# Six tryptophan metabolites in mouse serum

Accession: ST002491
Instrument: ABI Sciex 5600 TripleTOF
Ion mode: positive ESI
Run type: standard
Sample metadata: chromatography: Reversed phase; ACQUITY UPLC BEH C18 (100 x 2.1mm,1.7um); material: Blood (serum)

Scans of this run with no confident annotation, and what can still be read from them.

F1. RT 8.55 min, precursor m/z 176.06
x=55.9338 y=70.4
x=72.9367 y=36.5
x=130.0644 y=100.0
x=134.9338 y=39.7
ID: Reads as inorganic or metal-containing ion. This scan alone may not settle the call.

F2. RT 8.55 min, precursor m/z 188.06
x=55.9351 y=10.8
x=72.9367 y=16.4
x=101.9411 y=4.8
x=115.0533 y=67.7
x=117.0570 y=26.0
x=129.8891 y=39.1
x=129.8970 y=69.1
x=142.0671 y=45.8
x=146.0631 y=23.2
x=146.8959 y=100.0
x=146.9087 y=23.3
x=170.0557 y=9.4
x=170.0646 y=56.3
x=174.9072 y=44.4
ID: Reads as inorganic or metal-containing ion. This scan alone may not settle the call.

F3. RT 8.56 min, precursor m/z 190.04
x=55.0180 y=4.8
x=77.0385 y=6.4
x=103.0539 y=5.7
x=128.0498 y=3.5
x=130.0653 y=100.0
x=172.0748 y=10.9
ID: Reads as inorganic or metal-containing ion. This scan alone may not settle the call.

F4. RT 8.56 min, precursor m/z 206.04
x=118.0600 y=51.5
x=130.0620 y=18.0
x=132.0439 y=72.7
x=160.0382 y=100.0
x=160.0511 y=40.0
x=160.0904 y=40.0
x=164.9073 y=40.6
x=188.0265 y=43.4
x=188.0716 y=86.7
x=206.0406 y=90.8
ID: Unknown.

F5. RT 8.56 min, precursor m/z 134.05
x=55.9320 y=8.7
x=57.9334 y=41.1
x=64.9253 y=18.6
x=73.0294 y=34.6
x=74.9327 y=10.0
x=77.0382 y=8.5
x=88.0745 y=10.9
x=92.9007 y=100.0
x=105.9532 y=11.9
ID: Reads as inorganic or metal-containing ion. This scan alone may not settle the call.

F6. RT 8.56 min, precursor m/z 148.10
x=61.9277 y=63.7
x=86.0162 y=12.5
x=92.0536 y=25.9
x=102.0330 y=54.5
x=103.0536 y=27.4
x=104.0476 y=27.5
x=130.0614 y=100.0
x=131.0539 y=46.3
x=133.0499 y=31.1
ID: Reads as inorganic or metal-containing ion. This scan alone may not settle the call.

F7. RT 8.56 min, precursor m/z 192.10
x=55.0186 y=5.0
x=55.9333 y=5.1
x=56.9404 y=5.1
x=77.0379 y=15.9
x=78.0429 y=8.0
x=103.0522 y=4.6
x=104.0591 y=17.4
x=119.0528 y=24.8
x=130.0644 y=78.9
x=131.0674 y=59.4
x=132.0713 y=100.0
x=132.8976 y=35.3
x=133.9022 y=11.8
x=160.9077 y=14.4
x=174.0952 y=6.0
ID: Reads as inorganic or metal-containing ion. This scan alone may not settle the call. The spectrum may be mixed.

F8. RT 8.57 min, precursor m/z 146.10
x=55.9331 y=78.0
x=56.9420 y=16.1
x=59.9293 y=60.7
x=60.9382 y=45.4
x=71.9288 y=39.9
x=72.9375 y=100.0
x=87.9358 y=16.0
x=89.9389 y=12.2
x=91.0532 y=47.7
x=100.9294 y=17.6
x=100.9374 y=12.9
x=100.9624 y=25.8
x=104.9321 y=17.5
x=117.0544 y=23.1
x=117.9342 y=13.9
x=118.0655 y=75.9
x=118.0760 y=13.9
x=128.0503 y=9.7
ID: Reads as inorganic or metal-containing ion.

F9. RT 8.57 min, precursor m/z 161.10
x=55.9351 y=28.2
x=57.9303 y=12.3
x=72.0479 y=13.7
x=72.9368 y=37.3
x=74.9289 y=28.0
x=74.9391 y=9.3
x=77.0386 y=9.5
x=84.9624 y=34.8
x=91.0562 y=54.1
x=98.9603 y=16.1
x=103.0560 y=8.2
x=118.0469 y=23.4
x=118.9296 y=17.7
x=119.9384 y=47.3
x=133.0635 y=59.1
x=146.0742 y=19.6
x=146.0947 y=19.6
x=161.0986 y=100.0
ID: Reads as inorganic or metal-containing ion. This scan alone may not settle the call.

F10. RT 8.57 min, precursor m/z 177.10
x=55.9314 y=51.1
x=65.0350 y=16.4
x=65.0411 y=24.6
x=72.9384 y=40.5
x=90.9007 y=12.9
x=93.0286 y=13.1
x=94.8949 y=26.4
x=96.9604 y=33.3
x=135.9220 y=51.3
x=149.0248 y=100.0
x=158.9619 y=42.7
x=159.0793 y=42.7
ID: Reads as inorganic or metal-containing ion. This scan alone may not settle the call.

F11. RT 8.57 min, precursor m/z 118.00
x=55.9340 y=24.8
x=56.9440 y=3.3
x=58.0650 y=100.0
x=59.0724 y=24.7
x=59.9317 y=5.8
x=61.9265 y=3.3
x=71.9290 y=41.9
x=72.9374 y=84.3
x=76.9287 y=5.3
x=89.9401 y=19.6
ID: Reads as inorganic or metal-containing ion.

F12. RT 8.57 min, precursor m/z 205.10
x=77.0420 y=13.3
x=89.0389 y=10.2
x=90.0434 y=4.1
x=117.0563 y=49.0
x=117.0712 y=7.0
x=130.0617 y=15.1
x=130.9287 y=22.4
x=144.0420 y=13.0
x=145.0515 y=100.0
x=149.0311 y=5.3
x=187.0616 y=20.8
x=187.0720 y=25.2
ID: Reads as inorganic or metal-containing ion. This scan alone may not settle the call.

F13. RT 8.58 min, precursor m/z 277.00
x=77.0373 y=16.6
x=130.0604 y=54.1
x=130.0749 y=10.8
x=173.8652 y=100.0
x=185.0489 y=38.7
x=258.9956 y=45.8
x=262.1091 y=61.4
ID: Reads as inorganic or metal-containing ion. This scan alone may not settle the call.

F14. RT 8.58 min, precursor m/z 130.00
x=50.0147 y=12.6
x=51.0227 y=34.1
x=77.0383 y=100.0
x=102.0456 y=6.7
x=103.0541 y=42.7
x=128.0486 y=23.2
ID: Reads as inorganic or metal-containing ion. This scan alone may not settle the call.

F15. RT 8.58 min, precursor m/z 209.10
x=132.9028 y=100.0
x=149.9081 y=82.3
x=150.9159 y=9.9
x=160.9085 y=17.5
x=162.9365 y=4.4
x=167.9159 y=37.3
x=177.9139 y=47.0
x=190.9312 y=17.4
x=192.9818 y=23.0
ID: Reads as inorganic or metal-containing ion.
